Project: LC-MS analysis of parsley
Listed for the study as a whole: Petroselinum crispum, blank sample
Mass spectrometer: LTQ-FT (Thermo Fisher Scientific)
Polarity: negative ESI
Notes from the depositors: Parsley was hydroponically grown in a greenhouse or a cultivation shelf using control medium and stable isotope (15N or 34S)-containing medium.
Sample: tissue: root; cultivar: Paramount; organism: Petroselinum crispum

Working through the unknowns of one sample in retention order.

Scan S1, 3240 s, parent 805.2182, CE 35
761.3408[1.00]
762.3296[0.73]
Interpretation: Ion formula probably C37H41O20-. This scan alone may not settle the call. Some main peaks are unassigned, so the spectrum may be mixed.

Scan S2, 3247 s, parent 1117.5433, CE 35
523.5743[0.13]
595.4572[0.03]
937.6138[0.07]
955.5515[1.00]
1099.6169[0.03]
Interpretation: Ion formula probably C54H85O24-.

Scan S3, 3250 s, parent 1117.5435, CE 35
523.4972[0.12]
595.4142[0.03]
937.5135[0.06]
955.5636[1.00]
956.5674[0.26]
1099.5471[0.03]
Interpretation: Tentatively CC1(C)CCC2(C(=O)OC3OC(CO)C(O)C(O)C3O)CCC3(C)C(=CCC4C5(C)CCC(OC6OC(C(=O)O)C(OC7OC(CO)C(O)C(O)C7O)C(O)C6OC6OC(CO)C(O)C(O)C6O)C(C)(C)C5CCC43C)C2C1 or a related isomer (C54H86O24, [M-H]-).
Assigned peaks: 955.5636: C50H83O17-; 937.5135: C49H77O17-
